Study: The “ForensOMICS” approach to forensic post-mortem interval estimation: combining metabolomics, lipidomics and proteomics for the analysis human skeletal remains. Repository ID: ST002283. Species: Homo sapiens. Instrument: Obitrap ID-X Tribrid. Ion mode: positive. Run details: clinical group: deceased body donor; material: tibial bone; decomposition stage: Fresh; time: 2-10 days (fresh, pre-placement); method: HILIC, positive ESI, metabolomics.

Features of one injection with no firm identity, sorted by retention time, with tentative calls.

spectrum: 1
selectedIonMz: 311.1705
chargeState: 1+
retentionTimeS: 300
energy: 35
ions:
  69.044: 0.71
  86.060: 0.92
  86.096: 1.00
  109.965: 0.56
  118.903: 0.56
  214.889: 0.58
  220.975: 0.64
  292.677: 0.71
Composition C14H23N4O4+; not identified further. A better scan would help confirm this. Some main peaks are unassigned, so the spectrum may be mixed.

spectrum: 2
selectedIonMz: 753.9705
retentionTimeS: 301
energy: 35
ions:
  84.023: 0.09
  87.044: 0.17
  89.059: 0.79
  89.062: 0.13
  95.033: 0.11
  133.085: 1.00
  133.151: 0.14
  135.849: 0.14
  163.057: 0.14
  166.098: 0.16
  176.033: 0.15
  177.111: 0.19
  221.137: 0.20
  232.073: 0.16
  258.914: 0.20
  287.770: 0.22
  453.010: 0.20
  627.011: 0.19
No confident formula. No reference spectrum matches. The spectrum may be mixed.

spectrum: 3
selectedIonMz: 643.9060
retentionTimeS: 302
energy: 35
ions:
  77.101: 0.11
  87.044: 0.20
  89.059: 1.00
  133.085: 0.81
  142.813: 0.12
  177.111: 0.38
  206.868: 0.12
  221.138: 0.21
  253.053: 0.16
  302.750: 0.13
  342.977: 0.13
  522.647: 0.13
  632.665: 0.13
No confident formula. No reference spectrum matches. The spectrum may be mixed.

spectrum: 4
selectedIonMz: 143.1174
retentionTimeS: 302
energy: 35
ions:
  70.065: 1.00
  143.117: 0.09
Ion C7H15N2O+, likely [M+H]+ of C7H14N2O; structure open. Estimated probability 0.72.
Fragment ions: 70.065 = C4H8N+ loss of C3H7NO | 143.117 = precursor
Structure candidates for C7H14N2O [M+H]+, most likely first: N,N-dimethylpyrrolidine-2-carboxamide, CN(C)C(=O)C1CCCN1 0.26 | none of these 0.74

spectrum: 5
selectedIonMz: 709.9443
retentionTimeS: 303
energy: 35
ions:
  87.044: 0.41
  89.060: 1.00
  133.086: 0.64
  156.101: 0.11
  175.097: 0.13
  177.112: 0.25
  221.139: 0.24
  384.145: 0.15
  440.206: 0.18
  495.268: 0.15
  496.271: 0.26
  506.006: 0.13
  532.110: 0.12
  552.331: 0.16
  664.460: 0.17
No confident formula. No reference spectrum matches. The spectrum may be mixed.

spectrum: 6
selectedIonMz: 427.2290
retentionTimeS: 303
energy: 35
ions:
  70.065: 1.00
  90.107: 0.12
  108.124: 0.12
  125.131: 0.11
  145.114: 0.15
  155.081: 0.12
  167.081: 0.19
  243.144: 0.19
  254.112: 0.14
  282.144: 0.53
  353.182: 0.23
Ion C18H31N6O6+, likely [M+H]+ of C18H30N6O6; structure open. Estimated probability 0.72.
Fragment ions: 70.065 = C4H8N+ | 155.081 = C7H11N2O2+ | 167.081 = C8H11N2O2+ | 243.144 = C10H19N4O3+ | 254.112 = C11H16N3O4+ | 282.144 = C13H20N3O4+
Structure candidates for C18H30N6O6 [M+H]+, most likely first: CC(NC(=O)C1CCCN1C(=O)C1CCCN1C(=O)C(N)CO)C(=O)NCC(N)=O (in silico) 0.06 | CC(=O)NC(C)C(=O)NC(C)C(=O)N1CCCC1C(=O)NC(C)C(=O)NCC(N)=O (in silico) 0.05 | none of these 0.89

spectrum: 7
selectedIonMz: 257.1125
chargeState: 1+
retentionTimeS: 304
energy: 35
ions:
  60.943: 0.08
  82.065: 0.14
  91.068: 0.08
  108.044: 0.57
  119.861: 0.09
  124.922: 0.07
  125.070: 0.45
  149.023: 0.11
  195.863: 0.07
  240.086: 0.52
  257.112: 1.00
Tentatively 1-(beta-Ribofuranosyl)-1,4-dihydronicotinamide, NC(=O)C1=CN(C2OC(CO)C(O)C2O)C=CC1 (C11H16N2O5, [M+H]+). Estimated probability 0.57.
Fragment ions: 82.065 = C5H8N+ | 108.044 = C6H6NO+ | 125.070 = C6H9N2O+ | 149.023 = C8H5O3+ | 240.086 = C11H14NO5+ loss of NH3 | 257.112 = precursor
Structure candidates for C11H16N2O5 [M+H]+, most likely first: 1-(beta-Ribofuranosyl)-1,4-dihydronicotinamide, NC(=O)C1=CN(C2OC(CO)C(O)C2O)C=CC1 0.57 | NC(=O)C1=CN(C2(O)COC(CO)C2O)C=CC1 0.03 | none of these 0.40

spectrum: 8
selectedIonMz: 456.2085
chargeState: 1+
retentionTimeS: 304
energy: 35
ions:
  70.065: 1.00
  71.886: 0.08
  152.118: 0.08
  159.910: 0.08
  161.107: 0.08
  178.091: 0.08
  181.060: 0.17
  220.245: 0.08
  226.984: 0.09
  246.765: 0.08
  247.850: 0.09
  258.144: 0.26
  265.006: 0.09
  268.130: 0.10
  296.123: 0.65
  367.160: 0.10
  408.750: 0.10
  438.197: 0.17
Mass differences fit H2O to 438.197. No confident formula. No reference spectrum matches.

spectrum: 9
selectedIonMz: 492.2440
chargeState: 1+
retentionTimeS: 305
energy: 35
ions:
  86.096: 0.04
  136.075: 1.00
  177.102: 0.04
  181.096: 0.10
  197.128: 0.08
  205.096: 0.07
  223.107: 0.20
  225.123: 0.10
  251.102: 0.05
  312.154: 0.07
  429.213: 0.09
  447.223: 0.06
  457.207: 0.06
Ion C23H34N5O7+, likely [M+H]+ of C23H33N5O7; structure open. Likely class: Polypeptides. Estimated probability 0.90.
Fragment ions: 86.096 = C5H12N+ | 136.075 = C8H10NO+ | 177.102 = C10H13N2O+ | 181.096 = C9H13N2O2+ | 197.128 = C10H17N2O2+ | 205.096 = C11H13N2O2+ | 223.107 = C11H15N2O3+ | 225.123 = C11H17N2O3+ | 251.102 = C12H15N2O4+ | 312.154 = C14H22N3O5+ | 429.213 = C22H29N4O5+ loss of CH5NO2 | 447.223 = C22H31N4O6+ loss of CH3NO | 457.207 = C23H29N4O6+ loss of H2O + NH3
Structure candidates for C23H33N5O7 [M+H]+, most likely first: CC(C)CC(NC(=O)C1CCC(=O)N1)C(=O)NC(CO)C(=O)NC(Cc1ccc(O)cc1)C(N)=O (in silico) 0.14 | none of these 0.86

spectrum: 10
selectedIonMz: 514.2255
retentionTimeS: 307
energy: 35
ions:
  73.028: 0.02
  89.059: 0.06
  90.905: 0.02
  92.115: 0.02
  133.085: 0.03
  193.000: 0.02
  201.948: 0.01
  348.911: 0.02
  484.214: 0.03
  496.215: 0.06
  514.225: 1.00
Ion formula probably C23H33N5NaO7+. A better scan would help confirm this. Estimated probability 0.71.
Fragment ions: 73.028 = C3H5O2+ | 89.059 = C4H9O2+ | 133.085 = C6H13O3+ | 484.214 = C22H31N5NaO6+ loss of CH2O | 496.215 = C23H31N5NaO6+ loss of H2O | 514.225 = precursor

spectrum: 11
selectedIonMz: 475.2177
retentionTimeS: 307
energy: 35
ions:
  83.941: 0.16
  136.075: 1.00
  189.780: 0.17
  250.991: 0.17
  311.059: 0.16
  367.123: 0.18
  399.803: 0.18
Ion formula probably C23H31N4O7+. A better scan would help confirm this. Estimated probability 0.77.
Fragment ions: 136.075 = C8H10NO+ | 367.123 = C15H19N4O7+

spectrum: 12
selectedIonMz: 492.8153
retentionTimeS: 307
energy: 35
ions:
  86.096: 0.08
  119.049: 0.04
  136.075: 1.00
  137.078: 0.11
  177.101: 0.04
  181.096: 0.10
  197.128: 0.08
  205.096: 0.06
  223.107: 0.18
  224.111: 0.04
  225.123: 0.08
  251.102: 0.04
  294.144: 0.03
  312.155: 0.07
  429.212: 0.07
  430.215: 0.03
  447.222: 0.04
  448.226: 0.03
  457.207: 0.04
Reads as inorganic or metal-containing ion. A better scan would help confirm this. Estimated probability 0.78. The spectrum may be mixed.

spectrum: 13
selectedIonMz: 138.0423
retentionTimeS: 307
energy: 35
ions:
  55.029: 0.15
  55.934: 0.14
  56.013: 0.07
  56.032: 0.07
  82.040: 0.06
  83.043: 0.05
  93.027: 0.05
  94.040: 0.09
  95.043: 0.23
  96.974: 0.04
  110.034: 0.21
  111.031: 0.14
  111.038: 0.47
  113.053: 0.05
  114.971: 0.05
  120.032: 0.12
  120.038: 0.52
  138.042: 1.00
No confident formula. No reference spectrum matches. The spectrum may be mixed.

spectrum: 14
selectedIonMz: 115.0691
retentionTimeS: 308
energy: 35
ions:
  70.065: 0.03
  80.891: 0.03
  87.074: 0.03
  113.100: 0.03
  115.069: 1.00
Composition C4H8N3O+; not identified further. The selected precursor is its M+1 isotope peak.

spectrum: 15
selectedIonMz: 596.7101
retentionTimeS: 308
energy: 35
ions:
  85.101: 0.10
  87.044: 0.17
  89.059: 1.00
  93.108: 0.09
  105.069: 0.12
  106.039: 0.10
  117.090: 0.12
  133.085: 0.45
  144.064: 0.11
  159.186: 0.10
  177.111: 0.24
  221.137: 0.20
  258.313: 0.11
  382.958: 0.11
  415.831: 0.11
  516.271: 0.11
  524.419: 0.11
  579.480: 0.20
No confident formula. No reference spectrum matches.

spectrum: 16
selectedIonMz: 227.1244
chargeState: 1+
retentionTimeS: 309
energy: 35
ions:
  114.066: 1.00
Composition C8H15N6O2+; not identified further. Estimated probability 0.99.
Fragment ions: 114.066 = C4H8N3O+

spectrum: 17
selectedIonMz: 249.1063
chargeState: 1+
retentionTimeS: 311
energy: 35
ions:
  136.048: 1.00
Ion formula probably C8H14N6NaO2+. Estimated probability 0.62.
Fragment ions: 136.048 = C4H7N3NaO+

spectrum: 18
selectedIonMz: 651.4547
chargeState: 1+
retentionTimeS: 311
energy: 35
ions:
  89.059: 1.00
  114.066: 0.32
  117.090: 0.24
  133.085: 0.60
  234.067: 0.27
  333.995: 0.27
No confident formula. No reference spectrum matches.

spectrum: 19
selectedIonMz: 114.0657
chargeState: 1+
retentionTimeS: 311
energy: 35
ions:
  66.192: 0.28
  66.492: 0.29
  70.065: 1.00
Composition C4H8N3O+; not identified further. A better scan would help confirm this.
